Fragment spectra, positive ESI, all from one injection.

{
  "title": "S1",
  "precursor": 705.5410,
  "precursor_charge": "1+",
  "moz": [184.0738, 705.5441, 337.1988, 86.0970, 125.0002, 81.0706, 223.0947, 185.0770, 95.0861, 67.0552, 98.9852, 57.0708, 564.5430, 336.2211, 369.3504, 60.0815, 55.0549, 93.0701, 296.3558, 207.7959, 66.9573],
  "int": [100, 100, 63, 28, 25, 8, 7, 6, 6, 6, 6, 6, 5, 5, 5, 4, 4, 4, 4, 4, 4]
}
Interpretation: By mass alone: 95.0861 C7H11+, 86.0970 C5H12N+, 81.0706 C6H9+, 67.0552 C5H7+, 57.0708 C4H9+. No formula scored well. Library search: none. Retention time: 4.7 min.

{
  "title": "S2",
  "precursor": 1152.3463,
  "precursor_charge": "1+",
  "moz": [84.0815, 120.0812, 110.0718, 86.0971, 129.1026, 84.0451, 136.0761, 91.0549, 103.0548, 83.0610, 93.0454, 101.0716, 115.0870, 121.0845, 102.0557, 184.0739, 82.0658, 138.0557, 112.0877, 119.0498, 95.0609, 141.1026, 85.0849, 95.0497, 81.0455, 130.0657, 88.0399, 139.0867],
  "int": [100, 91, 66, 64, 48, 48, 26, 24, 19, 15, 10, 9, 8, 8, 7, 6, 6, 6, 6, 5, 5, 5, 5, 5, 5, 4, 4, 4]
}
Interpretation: By mass alone: 120.0812 C8H10N+, 110.0718 C5H8N3+, 103.0548 C8H7+, 91.0549 C7H7+, 86.0971 C5H12N+, 84.0815 C5H10N+, 84.0451 C4H6NO+, 83.0610 C4H7N2+. No formula scored well. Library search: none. Retention time: 5.9 min.

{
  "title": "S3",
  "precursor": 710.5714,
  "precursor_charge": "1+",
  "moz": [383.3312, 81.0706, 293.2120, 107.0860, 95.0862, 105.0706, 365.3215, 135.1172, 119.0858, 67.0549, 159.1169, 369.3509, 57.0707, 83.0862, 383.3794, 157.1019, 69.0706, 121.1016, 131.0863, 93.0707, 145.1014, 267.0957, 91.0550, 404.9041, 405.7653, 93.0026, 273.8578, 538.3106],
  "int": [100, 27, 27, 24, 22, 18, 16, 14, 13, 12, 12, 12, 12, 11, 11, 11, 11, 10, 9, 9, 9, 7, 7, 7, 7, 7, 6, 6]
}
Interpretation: Fragment formulas: 383.3312 C27H43O+, 293.2120 C18H29O3+, 107.0860 C8H11+, 81.0706 C6H9+. Tentative composition C45H76NO5+. Retention time: 4.3 min.

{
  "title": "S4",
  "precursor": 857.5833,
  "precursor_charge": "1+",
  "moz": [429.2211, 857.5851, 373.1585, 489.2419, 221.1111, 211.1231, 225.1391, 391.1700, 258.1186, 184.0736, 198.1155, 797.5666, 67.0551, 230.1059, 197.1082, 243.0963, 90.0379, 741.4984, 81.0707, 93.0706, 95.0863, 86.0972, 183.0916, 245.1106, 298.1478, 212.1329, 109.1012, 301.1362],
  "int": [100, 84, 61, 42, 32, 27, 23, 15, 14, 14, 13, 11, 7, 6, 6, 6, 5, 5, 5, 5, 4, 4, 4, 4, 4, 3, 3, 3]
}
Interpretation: Mass differences fit C2H4O2 to 797.5666. Likely the lipid PC 40:6 (C48H84NO8P, [M+Na]+). The selected precursor is its M+1 isotope peak. Retention time: 4.2 min.

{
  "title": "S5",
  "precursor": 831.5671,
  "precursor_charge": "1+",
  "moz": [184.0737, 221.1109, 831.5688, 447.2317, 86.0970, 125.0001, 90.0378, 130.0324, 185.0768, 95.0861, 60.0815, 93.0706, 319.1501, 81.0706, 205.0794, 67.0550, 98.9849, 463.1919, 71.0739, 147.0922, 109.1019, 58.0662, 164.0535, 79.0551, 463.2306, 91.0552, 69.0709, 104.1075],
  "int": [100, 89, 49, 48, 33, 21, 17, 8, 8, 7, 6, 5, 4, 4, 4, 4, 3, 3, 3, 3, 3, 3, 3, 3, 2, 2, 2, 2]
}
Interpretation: By mass alone: 95.0861 C7H11+, 93.0706 C7H9+, 86.0970 C5H12N+, 60.0815 C3H10N+. No formula scored well. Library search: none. Retention time: 3.7 min.

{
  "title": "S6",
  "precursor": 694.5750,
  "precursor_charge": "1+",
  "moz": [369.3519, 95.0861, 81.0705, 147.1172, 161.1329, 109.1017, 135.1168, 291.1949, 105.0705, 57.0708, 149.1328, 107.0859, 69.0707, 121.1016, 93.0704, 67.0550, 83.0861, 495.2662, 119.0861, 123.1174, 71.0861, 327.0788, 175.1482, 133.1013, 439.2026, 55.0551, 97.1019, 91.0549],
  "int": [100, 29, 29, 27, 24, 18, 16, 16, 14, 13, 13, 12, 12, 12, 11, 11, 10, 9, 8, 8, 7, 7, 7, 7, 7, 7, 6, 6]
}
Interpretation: Fragment formulas: 369.3519 C27H45+, 95.0861 C7H11+, 81.0705 C6H9+. Tentative composition C45H76NO4+. Class: Steroids and steroid derivatives. Retention time: 5.0 min.

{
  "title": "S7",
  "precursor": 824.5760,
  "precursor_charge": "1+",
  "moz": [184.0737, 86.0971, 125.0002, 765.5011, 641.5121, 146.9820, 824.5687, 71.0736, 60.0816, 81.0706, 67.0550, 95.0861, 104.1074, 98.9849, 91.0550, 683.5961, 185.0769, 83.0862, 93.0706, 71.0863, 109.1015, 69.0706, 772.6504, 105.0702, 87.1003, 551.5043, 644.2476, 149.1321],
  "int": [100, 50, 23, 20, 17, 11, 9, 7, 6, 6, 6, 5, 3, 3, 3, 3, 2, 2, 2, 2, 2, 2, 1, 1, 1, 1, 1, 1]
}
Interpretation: Likely the lipid PC 38:5;O (C46H82NO9P, [M+H]+). This scan alone may not settle the call. Retention time: 3.8 min.

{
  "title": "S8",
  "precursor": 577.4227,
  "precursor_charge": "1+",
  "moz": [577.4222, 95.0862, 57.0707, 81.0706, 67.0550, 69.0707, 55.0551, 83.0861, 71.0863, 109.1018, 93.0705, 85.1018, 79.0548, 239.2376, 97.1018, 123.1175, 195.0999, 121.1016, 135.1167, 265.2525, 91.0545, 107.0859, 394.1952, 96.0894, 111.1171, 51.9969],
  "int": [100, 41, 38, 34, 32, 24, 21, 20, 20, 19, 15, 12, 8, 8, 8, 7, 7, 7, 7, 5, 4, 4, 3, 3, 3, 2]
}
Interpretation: By mass alone: 95.0862 C7H11+, 83.0861 C6H11+, 81.0706 C6H9+, 71.0863 C5H11+, 69.0707 C5H9+, 67.0550 C5H7+, 57.0707 C4H9+, 55.0551 C4H7+. Ranked ion formulas (unconfirmed): C38H57O4+ (score 0.13, explains 94%). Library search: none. Retention time: 3.9 min.

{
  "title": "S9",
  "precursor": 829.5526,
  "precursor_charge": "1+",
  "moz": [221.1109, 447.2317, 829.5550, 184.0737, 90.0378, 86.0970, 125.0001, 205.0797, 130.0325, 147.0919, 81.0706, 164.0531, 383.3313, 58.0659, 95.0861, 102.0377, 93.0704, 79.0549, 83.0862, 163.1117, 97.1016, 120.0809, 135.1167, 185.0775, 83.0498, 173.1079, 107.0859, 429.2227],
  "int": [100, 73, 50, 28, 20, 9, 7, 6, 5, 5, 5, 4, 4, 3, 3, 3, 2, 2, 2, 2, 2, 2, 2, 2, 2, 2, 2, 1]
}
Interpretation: By mass alone: 147.0919 C9H11N2+, 86.0970 C5H12N+. No formula scored well. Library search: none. Retention time: 3.5 min.

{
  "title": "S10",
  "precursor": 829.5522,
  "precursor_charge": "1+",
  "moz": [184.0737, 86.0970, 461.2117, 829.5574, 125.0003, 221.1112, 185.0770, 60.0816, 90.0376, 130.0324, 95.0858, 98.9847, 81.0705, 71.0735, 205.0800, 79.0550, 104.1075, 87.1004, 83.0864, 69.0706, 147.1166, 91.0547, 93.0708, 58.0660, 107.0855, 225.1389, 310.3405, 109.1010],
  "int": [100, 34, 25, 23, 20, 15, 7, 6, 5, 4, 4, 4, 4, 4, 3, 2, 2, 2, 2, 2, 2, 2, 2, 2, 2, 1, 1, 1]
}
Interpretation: Tentative composition C46H80NNaO8P+. Class: Glycerophospholipids. The selected precursor is its M+1 isotope peak. Retention time: 4.0 min.

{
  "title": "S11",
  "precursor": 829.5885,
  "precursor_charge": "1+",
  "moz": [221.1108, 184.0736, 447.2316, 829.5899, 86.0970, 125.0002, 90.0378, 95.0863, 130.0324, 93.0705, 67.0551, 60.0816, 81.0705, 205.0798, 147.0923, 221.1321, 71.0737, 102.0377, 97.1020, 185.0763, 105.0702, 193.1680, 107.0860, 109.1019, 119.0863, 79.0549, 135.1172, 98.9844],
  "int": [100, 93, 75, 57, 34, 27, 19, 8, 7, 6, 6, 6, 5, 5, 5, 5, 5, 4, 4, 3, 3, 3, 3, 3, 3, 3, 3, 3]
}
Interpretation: By mass alone: 147.0923 C9H11N2+, 95.0863 C7H11+, 93.0705 C7H9+, 86.0970 C5H12N+, 81.0705 C6H9+, 67.0551 C5H7+, 60.0816 C3H10N+. No formula scored well. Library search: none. Retention time: 4.3 min.

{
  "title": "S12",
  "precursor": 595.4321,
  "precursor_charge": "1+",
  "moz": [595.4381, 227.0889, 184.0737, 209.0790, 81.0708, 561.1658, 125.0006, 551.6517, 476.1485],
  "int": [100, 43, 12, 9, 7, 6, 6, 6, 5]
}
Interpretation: By mass alone: 81.0708 C6H9+. Ranked ion formulas (unconfirmed): C36H60NaO5+ (score 0.12, explains 72%). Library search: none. Retention time: 4.0 min.

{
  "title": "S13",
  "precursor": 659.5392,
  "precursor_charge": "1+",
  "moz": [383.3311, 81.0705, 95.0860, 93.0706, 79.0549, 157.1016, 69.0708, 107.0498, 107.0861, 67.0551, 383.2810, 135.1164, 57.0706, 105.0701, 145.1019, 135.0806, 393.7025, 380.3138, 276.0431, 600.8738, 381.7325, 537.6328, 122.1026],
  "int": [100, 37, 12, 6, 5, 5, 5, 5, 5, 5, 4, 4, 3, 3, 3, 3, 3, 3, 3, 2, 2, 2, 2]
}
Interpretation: Ranked ion formulas (unconfirmed): C45H71O3+ (score 0.65, explains 80%). Under C45H71O3+: fragments: 383.3311 C27H43O+, 95.0860 C7H11+, 81.0705 C6H9+. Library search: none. Retention time: 4.2 min.

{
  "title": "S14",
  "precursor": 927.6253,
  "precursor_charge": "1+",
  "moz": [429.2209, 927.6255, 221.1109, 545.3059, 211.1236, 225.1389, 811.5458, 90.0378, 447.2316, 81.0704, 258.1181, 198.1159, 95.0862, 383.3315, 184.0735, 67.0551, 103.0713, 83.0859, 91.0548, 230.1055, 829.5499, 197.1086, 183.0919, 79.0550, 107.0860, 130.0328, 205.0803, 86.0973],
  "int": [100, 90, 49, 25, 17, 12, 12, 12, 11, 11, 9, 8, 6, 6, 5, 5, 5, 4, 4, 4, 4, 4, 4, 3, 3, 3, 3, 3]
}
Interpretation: By mass alone: 95.0862 C7H11+, 81.0704 C6H9+. No formula scored well. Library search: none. Retention time: 3.9 min.

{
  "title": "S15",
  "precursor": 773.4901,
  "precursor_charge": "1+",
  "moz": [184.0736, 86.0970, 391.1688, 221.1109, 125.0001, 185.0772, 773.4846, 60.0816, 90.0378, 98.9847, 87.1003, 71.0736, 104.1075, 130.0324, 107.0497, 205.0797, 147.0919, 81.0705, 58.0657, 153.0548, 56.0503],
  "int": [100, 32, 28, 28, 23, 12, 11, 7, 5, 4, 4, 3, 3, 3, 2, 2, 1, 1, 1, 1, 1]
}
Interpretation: By mass alone: 86.0970 C5H12N+, 60.0816 C3H10N+. No formula scored well. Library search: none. Retention time: 3.3 min.

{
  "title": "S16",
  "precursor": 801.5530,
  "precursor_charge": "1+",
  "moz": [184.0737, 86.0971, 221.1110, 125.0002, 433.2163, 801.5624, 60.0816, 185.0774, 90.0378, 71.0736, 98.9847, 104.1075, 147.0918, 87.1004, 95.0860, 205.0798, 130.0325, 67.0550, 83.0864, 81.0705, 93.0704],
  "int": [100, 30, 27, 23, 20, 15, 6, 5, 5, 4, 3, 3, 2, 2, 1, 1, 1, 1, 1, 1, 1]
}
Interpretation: By mass alone: 86.0971 C5H12N+, 60.0816 C3H10N+. No formula scored well. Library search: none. Retention time: 4.1 min.

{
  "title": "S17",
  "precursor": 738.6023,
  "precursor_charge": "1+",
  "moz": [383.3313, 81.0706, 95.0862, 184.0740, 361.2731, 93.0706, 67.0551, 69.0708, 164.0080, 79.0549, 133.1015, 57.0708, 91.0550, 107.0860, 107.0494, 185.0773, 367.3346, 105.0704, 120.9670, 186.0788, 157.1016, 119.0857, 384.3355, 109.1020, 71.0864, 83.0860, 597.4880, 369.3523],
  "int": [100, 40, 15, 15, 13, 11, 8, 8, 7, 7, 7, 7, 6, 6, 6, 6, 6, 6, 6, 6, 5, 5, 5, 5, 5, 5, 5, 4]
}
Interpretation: Main product ions: 383.3313 C27H43O+, 81.0706 C6H9+. Tentative composition C47H80NO5+. Retention time: 4.2 min.

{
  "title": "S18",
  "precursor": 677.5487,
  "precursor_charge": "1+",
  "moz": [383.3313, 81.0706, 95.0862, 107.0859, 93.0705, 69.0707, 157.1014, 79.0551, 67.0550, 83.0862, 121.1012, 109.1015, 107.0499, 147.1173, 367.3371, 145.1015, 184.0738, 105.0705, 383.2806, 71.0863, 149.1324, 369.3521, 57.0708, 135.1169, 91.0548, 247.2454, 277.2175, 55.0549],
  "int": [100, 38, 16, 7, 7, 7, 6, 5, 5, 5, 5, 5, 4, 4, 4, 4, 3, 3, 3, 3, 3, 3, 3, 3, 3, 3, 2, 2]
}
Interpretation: Ranked ion formulas (unconfirmed): C45H73O4+ (score 0.67, explains 97%). The first would be C45H72O4 as [M+H]+. Under C45H73O4+: fragment formulas: 383.3313 C27H43O+, 95.0862 C7H11+, 81.0706 C6H9+. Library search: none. Retention time: 4.6 min.

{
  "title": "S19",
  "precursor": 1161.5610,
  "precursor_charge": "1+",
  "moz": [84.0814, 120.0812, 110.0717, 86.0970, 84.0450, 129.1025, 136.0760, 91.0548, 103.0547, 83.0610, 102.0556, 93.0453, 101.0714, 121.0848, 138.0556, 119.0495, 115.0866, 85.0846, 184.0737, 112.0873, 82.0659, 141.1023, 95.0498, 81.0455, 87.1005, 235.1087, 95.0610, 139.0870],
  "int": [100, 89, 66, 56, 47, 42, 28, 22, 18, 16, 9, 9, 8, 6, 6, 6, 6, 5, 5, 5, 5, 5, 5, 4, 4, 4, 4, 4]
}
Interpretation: By mass alone: 120.0812 C8H10N+, 110.0717 C5H8N3+, 103.0547 C8H7+, 91.0548 C7H7+, 86.0970 C5H12N+, 84.0814 C5H10N+, 84.0450 C4H6NO+, 83.0610 C4H7N2+. No formula scored well. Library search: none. Retention time: 5.8 min.

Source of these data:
Source: Mus musculus
Acquired on: Q Exactive Plus
Method: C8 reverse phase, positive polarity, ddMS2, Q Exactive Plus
Health: healthy
Extract: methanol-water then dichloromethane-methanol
Treatment: uninfected control
Latitude and longitude as deposited: 35.19 N, 97.44 W
Material: plasma
Dataset: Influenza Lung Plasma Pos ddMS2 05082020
